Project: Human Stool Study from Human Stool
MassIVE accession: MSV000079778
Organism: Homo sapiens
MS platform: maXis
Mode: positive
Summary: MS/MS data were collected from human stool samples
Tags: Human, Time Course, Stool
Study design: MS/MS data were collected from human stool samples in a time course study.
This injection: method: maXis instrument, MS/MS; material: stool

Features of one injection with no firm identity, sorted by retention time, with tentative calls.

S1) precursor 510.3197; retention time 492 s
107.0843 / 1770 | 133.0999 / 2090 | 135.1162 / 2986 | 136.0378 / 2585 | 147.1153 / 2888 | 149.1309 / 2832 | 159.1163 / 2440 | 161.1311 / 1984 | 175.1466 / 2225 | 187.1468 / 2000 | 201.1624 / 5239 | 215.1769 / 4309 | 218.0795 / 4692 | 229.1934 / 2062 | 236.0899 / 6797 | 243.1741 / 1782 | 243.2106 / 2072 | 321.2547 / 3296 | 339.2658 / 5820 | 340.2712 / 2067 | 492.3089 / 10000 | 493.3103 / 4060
Best ion formula, uncertain: C31H44NO5+. Estimated probability 0.70.
Annotated peaks: 107.0843 C8H11+ | 133.0999 C10H13+ | 135.1162 C10H15+ | 136.0378 C7H6NO2+ | 147.1153 C11H15+ | 149.1309 C11H17+ | 159.1163 C12H15+ | 161.1311 C12H17+ | 175.1466 C13H19+ | 187.1468 C14H19+ | 201.1624 C15H21+ | 215.1769 C16H23+ | 218.0795 C12H12NO3+ | 229.1934 C17H25+ | 236.0899 C12H14NO4+ | 243.1741 C17H23O+ | 243.2106 C18H27+ | 321.2547 C24H33+ | 339.2658 C24H35O+ | 492.3089 C31H42NO4+

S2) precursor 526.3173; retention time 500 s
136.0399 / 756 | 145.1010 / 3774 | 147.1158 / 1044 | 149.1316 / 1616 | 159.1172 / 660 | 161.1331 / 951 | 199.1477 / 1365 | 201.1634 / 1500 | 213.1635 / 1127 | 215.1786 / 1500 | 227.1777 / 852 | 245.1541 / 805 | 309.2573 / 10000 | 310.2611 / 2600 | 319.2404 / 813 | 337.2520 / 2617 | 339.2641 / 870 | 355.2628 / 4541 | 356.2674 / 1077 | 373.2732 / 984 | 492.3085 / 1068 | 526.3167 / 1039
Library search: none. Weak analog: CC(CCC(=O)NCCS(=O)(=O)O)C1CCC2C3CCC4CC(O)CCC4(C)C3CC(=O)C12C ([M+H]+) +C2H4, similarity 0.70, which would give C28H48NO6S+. Formula candidates: C28H48NO6S+ (score 0.49, explains 97%). By mass alone: 149.1316 C11H17+, 145.1010 C11H13+.

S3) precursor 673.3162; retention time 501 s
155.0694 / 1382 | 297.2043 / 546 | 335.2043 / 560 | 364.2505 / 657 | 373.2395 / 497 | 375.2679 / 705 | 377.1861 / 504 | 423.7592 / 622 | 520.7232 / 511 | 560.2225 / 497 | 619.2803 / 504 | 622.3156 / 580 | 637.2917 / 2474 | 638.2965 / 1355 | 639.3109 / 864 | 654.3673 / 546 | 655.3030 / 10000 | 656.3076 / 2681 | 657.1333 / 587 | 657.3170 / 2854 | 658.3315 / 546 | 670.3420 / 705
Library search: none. Formula candidates: C43H45O7+ (score 0.61, explains 71%). Top candidate: [M+H]+ of C43H44O7. Assuming C43H45O7+: main product ions: 655.3030 C43H43O6+, 637.2917 C43H41O5+, 619.2803 C43H39O4+, 377.1861 C28H25O+, 375.2679 C27H35O+, 335.2043 C16H31O7+, 297.2043 C17H29O4+, 155.0694 C8H11O3+. Neutral losses: H2O to 655.3030, 2 H2O to 637.2917.

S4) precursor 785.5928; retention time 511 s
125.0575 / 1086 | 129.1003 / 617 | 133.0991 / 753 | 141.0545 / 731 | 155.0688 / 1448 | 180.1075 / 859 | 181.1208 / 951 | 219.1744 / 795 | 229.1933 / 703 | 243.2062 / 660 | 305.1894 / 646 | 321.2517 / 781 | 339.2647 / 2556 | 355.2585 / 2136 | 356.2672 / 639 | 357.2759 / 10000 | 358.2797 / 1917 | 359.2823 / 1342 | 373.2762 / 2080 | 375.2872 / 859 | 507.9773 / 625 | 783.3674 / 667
Best ion formula, uncertain: C48H81O8+. Estimated probability 0.83.
Annotated peaks: 133.0991 C10H13+ | 141.0545 C7H9O3+ | 155.0688 C8H11O3+ | 181.1208 C11H17O2+ | 219.1744 C15H23O+ | 229.1933 C17H25+ | 305.1894 C22H25O+ | 339.2647 C24H35O+ | 355.2585 C24H35O2+ | 357.2759 C24H37O2+ | 375.2872 C24H39O3+

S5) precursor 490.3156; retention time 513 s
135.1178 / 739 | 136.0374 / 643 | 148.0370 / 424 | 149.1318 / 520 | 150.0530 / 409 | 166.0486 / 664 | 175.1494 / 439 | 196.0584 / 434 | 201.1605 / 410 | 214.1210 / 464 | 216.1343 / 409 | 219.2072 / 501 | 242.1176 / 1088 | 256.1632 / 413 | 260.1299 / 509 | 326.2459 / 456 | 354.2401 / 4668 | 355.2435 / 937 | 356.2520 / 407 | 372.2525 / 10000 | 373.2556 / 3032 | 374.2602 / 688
Ion C28H44NO6+, likely [M+H]+ of C28H43NO6; structure open. Estimated probability 0.80.
Annotated peaks: 136.0374 C7H6NO2+ | 148.0370 C8H6NO2+ | 149.1318 C11H17+ | 150.0530 C8H8NO2+ | 166.0486 C8H8NO3+ | 196.0584 C9H10NO4+ | 214.1210 C14H16NO+ | 242.1176 C15H16NO2+ | 326.2459 C22H32NO+ | 354.2401 C23H32NO2+ | 372.2525 C23H34NO3+

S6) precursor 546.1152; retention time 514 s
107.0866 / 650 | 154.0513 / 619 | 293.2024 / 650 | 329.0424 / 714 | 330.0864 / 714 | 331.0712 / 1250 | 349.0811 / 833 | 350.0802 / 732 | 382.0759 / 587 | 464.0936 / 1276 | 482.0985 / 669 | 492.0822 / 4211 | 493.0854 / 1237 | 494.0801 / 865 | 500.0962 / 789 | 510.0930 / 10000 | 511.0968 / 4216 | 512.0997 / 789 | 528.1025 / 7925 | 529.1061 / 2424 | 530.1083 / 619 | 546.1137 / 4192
Ion C27H20N3O10+, likely [M+H]+ of C27H19N3O10; structure open. Estimated probability 0.85.
Annotated peaks: 330.0864 C19H12N3O3+ | 464.0936 C24H18NO9+ | 482.0985 C26H16N3O7+ | 492.0822 C27H14N3O7+ | 494.0801 C23H16N3O10+ | 510.0930 C27H16N3O8+ | 528.1025 C27H18N3O9+ | 546.1137 C27H20N3O10+ (precursor)

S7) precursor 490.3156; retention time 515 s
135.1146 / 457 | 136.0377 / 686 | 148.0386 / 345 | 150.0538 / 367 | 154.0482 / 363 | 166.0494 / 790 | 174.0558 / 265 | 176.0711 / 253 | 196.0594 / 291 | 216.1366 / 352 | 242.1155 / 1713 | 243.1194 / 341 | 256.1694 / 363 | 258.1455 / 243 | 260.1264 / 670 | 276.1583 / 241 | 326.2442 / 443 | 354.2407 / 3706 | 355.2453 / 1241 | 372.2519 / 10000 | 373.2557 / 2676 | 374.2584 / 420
Ion C28H44NO6+, likely [M+H]+ of C28H43NO6; structure open. Estimated probability 0.82.
Annotated peaks: 135.1146 C10H15+ | 136.0377 C7H6NO2+ | 166.0494 C8H8NO3+ | 242.1155 C15H16NO2+ | 260.1264 C15H18NO3+ | 326.2442 C22H32NO+ | 354.2407 C23H32NO2+ | 372.2519 C23H34NO3+

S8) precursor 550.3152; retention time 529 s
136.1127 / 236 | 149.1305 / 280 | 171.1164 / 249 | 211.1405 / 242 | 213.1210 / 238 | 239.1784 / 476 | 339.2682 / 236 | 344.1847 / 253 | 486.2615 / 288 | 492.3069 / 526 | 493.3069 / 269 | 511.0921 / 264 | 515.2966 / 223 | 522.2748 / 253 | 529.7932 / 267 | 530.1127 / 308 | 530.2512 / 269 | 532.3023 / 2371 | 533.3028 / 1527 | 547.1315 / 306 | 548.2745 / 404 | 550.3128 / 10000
Ion C31H45NNaO6+, likely [M+Na]+ of C31H45NO6; structure open. Class: Steroids and steroid derivatives. This scan alone may not settle the call. Estimated probability 0.91.
Annotated peaks: 136.1127 C9H14N+ | 171.1164 C13H15+ | 239.1784 C18H23+ | 339.2682 C24H35O+ | 344.1847 C20H26NO4+ | 522.2748 C29H41NNaO6+ | 532.3023 C31H43NNaO5+ | 550.3128 C31H45NNaO6+ (precursor)
Structure candidates for C31H45NO6 [M+Na]+, most likely first: CC(CCC(=O)Nc1ccc(O)c(C(=O)O)c1)C1CCC2C3CCC4CC(O)CCC4(C)C3CC(O)C12C (in silico): 0.13 | CC(CCC(=O)Nc1ccc(O)c(C(=O)O)c1)C1CCC2C3C(O)CC4CC(O)CCC4(C)C3CCC12C: 0.04 | other: 0.83

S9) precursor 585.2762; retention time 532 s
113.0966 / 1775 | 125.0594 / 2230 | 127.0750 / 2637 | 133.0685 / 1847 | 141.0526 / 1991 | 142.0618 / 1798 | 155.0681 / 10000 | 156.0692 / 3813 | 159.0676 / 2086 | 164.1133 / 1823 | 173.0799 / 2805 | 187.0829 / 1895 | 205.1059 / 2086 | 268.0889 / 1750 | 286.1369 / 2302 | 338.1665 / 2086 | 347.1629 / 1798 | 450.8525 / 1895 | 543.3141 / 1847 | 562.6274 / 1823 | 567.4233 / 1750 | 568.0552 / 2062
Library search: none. No formula scored well. By mass alone: 113.0966 C7H13O+.

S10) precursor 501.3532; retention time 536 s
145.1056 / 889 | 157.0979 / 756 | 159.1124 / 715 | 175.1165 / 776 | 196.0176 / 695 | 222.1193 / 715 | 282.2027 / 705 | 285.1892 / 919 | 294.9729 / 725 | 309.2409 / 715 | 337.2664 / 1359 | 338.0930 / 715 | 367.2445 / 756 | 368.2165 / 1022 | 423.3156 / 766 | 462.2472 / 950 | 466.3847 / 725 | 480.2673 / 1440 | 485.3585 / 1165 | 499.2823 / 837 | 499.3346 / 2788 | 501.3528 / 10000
Best ion formula, uncertain: C31H49O5+. This scan alone may not settle the call.

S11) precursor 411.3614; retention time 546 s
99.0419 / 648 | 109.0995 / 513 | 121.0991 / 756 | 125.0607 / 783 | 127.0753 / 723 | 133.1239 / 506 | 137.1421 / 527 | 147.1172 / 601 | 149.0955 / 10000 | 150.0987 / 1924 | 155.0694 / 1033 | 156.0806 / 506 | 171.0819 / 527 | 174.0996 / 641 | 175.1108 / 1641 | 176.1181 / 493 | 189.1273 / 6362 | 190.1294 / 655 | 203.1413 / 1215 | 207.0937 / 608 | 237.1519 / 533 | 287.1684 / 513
Best ion formula, uncertain: C29H47O+. Estimated probability 0.54.
Annotated peaks: 109.0995 C8H13+ | 121.0991 C9H13+ | 147.1172 C11H15+ | 149.0955 C10H13O+ | 175.1108 C12H15O+ | 189.1273 C13H17O+ | 203.1413 C14H19O+

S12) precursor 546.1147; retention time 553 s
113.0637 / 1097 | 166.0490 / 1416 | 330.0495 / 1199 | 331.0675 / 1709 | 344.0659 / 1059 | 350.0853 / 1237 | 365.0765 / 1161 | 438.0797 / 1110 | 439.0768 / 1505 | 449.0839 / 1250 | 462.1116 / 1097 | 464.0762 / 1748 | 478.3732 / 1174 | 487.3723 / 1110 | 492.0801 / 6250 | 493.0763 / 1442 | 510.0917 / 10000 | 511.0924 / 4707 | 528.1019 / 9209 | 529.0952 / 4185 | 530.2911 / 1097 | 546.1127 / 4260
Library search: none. Formula candidates: C21H22F2N3O12+ (score 0.82, explains 83%); C24H21FN3O11+ (score 0.17, explains 83%). Top candidate: [M+H]+ of C21H21F2N3O12. Assuming C21H22F2N3O12+: assigned ions: 528.1019 C21H20F2N3O11+, 510.0917 C21H18F2N3O10+, 492.0801 C21H16F2N3O9+. Neutral losses: H2O to 528.1019, 2 H2O to 510.0917, 3 H2O to 492.0801.

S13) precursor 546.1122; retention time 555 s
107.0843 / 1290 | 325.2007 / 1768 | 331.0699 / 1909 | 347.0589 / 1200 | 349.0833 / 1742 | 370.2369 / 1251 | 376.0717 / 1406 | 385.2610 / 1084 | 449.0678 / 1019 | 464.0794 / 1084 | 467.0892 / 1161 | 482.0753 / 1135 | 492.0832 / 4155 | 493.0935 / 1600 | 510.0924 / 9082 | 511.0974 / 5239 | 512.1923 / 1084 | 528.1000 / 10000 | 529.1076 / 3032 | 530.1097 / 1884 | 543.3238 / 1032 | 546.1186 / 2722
Best ion formula, uncertain: C27H20N3O10+. Estimated probability 0.59.
Annotated peaks: 331.0699 C19H11N2O4+ | 492.0832 C27H14N3O7+ | 510.0924 C27H16N3O8+ | 528.1000 C27H18N3O9+
Structure candidates for C27H19N3O10 [M+H]+, most likely first: O=C(O)c1cc(N=C2C=C(Nc3ccc(O)c(C(=O)O)c3)C(=Nc3ccc(O)c(C(=O)O)c3)C=C2O)ccc1O: 0.10 | other: 0.90

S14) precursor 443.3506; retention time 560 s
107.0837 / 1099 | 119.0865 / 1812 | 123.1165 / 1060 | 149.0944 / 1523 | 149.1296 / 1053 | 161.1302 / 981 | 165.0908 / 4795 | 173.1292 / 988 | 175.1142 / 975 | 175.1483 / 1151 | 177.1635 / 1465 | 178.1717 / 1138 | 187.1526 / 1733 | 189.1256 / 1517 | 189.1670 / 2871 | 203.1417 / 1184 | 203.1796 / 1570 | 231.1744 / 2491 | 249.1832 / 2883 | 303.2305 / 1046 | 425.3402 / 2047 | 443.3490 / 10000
Best ion formula, uncertain: C29H47O3+. Estimated probability 0.85.
Annotated peaks: 107.0837 C8H11+ | 123.1165 C9H15+ | 149.0944 C10H13O+ | 161.1302 C12H17+ | 165.0908 C10H13O2+ | 175.1483 C13H19+ | 177.1635 C13H21+ | 189.1256 C13H17O+ | 203.1417 C14H19O+ | 203.1796 C15H23+ | 231.1744 C16H23O+ | 249.1832 C16H25O2+ | 303.2305 C20H31O2+ | 425.3402 C29H45O2+ | 443.3490 C29H47O3+ (precursor)

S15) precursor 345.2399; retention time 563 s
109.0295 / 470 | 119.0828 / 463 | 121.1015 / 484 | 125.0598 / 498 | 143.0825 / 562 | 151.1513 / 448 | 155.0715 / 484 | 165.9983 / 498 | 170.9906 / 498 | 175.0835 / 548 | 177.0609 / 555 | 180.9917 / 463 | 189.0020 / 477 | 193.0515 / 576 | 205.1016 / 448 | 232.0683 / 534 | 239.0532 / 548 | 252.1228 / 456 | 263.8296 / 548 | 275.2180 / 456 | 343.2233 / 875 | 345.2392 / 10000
Best ion formula, uncertain: C22H33O3+. This scan alone may not settle the call.

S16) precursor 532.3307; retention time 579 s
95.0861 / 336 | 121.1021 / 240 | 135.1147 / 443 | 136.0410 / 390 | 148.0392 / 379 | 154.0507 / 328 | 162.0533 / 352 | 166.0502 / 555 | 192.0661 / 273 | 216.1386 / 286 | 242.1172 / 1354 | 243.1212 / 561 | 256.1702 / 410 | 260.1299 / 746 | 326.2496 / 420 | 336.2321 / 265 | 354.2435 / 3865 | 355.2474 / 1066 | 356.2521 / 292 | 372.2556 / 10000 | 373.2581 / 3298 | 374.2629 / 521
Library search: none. Formula candidates: C27H50NO7S+ (score 0.14, explains 97%).

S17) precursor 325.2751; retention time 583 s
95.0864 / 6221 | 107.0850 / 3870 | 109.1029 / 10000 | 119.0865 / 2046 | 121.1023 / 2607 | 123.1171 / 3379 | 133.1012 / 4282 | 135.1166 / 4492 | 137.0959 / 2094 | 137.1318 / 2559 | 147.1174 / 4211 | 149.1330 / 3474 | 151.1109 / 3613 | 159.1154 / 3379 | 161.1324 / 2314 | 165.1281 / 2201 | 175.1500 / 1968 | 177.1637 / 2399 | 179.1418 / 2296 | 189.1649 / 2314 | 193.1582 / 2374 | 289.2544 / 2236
Best ion formula, uncertain: C20H37O3+. This scan alone may not settle the call. Estimated probability 0.67.
Annotated peaks: 95.0864 C7H11+ | 107.0850 C8H11+ | 123.1171 C9H15+ | 133.1012 C10H13+ | 135.1166 C10H15+ | 137.0959 C9H13O+ | 137.1318 C10H17+ | 147.1174 C11H15+ | 149.1330 C11H17+ | 151.1109 C10H15O+ | 159.1154 C12H15+ | 161.1324 C12H17+ | 177.1637 C13H21+ | 179.1418 C12H19O+ | 193.1582 C13H21O+

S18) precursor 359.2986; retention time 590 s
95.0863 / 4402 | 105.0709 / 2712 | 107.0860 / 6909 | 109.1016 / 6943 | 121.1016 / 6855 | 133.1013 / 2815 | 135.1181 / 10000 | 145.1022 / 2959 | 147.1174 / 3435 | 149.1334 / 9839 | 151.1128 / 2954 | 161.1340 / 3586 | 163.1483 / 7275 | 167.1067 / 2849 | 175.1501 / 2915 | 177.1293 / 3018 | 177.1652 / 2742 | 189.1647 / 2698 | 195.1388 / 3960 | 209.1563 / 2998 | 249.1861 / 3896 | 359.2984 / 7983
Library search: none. No formula scored well. By mass alone: 133.1013 C10H13+, 121.1016 C9H13+, 109.1016 C8H13+, 107.0860 C8H11+, 95.0863 C7H11+.

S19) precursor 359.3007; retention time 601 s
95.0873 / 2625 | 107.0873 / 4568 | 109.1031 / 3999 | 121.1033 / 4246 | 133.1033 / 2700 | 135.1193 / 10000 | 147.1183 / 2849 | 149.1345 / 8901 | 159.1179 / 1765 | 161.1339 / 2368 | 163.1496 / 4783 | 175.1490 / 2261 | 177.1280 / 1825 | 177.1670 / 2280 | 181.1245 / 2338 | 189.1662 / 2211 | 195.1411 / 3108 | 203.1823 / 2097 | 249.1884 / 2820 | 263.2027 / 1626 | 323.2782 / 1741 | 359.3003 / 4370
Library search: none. No formula scored well. Neutral losses: 2 H2O to 323.2782.

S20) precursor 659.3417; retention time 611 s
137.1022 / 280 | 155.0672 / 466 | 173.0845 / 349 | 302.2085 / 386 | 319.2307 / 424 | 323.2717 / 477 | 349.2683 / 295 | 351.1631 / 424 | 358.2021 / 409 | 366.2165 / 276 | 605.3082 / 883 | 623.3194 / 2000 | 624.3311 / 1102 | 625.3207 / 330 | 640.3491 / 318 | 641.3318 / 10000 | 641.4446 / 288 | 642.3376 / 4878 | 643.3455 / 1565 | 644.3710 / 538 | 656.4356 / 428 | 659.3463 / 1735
Best ion formula, uncertain: C37H47N4O7+. Estimated probability 0.57.
Annotated peaks: 319.2307 C14H31N4O4+ | 323.2717 C24H35+ | 351.1631 C16H23N4O5+ | 605.3082 C37H41N4O4+ | 623.3194 C37H43N4O5+ | 641.3318 C37H45N4O6+ | 659.3463 C37H47N4O7+ (precursor)

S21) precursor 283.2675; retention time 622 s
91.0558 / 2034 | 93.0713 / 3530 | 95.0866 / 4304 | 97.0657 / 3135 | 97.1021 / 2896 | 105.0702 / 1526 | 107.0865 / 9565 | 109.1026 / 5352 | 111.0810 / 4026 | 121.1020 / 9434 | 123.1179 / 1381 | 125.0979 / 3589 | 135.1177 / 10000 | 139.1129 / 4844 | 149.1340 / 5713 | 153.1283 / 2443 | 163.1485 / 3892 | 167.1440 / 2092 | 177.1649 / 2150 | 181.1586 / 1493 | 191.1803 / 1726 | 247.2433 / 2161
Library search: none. No formula scored well.

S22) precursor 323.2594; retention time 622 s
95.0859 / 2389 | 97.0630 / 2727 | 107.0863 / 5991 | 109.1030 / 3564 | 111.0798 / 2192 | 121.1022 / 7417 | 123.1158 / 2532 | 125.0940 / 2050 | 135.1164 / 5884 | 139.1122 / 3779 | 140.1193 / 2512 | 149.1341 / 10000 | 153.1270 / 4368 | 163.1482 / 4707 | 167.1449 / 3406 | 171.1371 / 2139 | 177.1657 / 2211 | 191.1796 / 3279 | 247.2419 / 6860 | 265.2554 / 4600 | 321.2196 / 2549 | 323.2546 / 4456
Best ion formula, uncertain: C20H35O3+. This scan alone may not settle the call. Estimated probability 0.84.
Annotated peaks: 95.0859 C7H11+ | 97.0630 C6H9O+ | 107.0863 C8H11+ | 111.0798 C7H11O+ | 123.1158 C9H15+ | 125.0940 C8H13O+ | 135.1164 C10H15+ | 139.1122 C9H15O+ | 153.1270 C10H17O+ | 163.1482 C12H19+ | 171.1371 C10H19O2+ | 191.1796 C14H23+ | 247.2419 C18H31+ | 323.2546 C20H35O3+ (precursor)
